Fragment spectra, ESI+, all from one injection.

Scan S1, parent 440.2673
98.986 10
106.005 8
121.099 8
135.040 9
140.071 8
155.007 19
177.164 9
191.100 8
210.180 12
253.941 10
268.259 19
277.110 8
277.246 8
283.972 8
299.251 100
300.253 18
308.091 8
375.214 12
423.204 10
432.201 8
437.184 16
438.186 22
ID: Mass differences fit C2H8NO4P to 299.251. No formula scored well. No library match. RT 8.6 min.

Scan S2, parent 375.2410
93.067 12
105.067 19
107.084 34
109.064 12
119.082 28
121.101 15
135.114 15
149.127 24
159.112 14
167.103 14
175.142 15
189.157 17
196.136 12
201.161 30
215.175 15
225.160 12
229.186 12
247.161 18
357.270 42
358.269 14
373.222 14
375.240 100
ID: Mass differences fit C6H10O4 to 229.186. Small ions: 149.127 C6H17N2O2+. No formula scored well. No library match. RT 8.7 min.

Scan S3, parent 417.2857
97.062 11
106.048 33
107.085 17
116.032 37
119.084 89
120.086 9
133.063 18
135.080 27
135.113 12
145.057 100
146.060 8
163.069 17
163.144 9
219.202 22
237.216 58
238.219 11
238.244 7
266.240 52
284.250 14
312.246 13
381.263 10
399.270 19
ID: Mass differences fit 2 H2O to 381.263. No formula scored well. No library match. RT 8.9 min.

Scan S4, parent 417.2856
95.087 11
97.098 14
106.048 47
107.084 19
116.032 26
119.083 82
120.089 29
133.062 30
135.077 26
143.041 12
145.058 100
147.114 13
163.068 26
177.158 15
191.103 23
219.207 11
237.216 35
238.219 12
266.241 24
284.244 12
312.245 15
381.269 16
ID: Small ions: 95.087 C7H11+. No formula scored well. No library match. RT 8.9 min.

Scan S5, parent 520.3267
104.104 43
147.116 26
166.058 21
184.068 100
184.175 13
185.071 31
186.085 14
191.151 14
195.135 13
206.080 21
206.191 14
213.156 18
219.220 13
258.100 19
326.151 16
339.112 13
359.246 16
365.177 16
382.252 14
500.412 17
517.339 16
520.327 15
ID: Tentative composition C22H50NO12+. The call may need more than this one scan. Much of the strong signal is not assigned to this ion. RT 8.9 min.

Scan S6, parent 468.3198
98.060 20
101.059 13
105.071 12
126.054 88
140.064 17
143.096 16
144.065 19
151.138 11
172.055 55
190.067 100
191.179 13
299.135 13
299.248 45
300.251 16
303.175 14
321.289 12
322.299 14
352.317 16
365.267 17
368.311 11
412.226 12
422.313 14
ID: Mass differences fit CH2O2 to 422.313. No formula scored well. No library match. RT 9.0 min.

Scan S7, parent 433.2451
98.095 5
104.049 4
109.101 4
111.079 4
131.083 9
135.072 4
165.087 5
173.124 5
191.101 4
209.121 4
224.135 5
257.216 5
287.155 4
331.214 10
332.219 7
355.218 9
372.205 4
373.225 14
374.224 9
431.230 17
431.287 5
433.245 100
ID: Mass differences fit C2H4O2 to 373.225, C6H8O6 to 257.216. Small ions: 98.095 C6H12N+. No formula scored well. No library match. RT 9.1 min.

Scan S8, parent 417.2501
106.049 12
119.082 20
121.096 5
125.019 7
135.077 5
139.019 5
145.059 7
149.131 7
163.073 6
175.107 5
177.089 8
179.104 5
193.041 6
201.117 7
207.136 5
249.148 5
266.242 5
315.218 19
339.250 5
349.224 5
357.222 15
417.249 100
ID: Small ions: 145.059 C5H9N2O3+, 121.096 C4H13N2O2+, 106.049 C3H8NO3+. No formula scored well. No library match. RT 9.1 min.

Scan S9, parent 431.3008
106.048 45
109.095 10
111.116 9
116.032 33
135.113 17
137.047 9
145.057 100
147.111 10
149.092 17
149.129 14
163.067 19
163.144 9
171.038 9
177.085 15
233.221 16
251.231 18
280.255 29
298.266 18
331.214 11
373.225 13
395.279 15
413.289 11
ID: Mass differences fit H2O to 413.289, 2 H2O to 395.279. Small ions: 111.116 C8H15+, 106.048 C3H8NO3+. No formula scored well. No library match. RT 9.3 min.

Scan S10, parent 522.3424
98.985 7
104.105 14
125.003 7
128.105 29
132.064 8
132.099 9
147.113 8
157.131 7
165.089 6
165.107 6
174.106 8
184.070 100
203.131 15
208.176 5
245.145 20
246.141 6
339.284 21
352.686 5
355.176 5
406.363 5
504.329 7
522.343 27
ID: Small ions: 132.064 C5H10NO3+, 104.105 C5H14NO+. No formula scored well. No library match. RT 9.5 min.

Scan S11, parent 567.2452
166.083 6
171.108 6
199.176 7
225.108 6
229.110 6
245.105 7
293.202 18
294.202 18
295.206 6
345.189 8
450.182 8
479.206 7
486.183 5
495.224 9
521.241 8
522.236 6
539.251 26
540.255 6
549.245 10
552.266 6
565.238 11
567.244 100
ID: Mass differences fit CO to 539.251, CH2O2 to 521.241. Formula candidates: C34H35N2O6+, score 0.11. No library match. RT 9.5 min.

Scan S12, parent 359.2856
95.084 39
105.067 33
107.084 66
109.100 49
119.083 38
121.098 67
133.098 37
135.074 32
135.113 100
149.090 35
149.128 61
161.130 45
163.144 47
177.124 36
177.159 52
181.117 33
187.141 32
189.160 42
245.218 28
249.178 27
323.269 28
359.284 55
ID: Small ions: 149.090 C5H13N2O3+. No formula scored well. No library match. RT 9.8 min.

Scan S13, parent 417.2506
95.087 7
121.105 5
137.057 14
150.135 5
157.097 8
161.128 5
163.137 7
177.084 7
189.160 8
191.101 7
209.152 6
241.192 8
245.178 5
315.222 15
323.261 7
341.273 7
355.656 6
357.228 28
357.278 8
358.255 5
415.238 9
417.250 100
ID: Mass differences fit C2H4O2 to 357.228. Small ions: 95.087 C7H11+. No formula scored well. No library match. RT 9.8 min.

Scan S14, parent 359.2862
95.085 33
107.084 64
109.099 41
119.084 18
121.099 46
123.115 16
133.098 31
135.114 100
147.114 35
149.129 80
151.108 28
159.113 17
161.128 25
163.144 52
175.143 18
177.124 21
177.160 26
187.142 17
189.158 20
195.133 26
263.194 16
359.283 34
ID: Formula candidates: C19H39N2O4+, score 0.15. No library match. RT 10.0 min.

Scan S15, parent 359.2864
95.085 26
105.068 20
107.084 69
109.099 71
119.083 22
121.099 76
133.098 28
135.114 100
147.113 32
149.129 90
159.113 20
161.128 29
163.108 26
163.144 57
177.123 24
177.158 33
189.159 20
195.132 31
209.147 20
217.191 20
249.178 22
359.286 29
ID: Formula candidates: C19H39N2O4+, score 0.72. The first would be C19H38N2O4 as [M+H]+. Assuming C19H39N2O4+: fragments: 217.191 C11H25N2O2+, 209.147 C8H21N2O4+, 195.132 C7H19N2O4+, 189.159 C9H21N2O2+, 177.158 C8H21N2O2+, 177.123 C7H17N2O3+, 163.144 C7H19N2O2+, 163.108 C6H15N2O3+, 161.128 C7H17N2O2+, 159.113 C7H15N2O2+, 149.129 C6H17N2O2+, 147.113 C6H15N2O2+, 135.114 C5H15N2O2+, 133.098 C5H13N2O2+, 121.099 C4H13N2O2+, 119.083 C4H11N2O2+, 109.099 C8H13+, 107.084 C8H11+, 105.068 C8H9+, 95.085 C7H11+. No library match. RT 10.0 min.

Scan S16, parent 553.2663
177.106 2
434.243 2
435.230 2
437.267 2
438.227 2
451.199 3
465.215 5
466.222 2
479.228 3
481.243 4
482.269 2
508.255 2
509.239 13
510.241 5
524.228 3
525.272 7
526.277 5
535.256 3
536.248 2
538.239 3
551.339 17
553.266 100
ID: Mass differences fit H2O to 535.256, CO to 525.272. No formula scored well. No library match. RT 10.2 min.

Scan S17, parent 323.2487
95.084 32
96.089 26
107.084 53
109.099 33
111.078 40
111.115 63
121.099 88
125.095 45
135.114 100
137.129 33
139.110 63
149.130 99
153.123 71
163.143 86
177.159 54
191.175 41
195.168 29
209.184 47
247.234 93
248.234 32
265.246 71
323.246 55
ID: Small ions: 111.115 C8H15+. No formula scored well. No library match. RT 10.3 min.

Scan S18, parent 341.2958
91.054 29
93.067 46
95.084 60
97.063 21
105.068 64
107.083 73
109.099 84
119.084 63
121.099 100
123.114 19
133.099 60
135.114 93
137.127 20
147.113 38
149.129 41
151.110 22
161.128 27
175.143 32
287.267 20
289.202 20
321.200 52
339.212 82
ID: Mass differences fit 3 H2O to 287.267. No formula scored well. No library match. RT 10.6 min.

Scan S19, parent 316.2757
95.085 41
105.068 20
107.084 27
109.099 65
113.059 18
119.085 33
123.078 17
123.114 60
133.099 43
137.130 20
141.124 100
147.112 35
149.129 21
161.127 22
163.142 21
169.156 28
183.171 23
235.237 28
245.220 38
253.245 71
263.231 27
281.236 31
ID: Mass differences fit H2O + NH3 to 281.236. No formula scored well. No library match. RT 10.8 min.

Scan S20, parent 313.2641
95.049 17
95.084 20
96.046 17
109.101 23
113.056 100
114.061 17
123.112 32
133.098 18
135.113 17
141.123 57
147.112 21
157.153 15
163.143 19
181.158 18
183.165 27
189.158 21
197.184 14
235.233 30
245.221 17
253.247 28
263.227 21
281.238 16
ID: Mass differences fit CH4O to 281.238. Small ions: 96.046 C5H6NO+. No formula scored well. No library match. RT 11.0 min.

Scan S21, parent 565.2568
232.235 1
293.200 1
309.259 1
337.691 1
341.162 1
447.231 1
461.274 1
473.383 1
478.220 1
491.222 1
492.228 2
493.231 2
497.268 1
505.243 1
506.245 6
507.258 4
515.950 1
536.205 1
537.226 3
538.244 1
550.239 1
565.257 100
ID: Mass differences fit HCN to 538.244, C2H4 to 537.226. No formula scored well. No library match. RT 11.2 min.

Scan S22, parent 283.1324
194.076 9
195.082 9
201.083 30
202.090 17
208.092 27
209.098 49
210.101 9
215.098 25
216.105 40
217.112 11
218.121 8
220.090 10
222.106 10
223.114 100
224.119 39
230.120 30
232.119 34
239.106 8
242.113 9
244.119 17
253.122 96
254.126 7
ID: Mass differences fit CH2O to 253.122, C2H4O2 to 223.114. No formula scored well. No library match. RT 11.2 min.

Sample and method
Organism: Homo sapiens
Instrument: maXis
Study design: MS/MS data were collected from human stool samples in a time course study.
Material: stool
Method: maXis instrument, MS/MS
Dataset: Human Stool Study from Human Stool
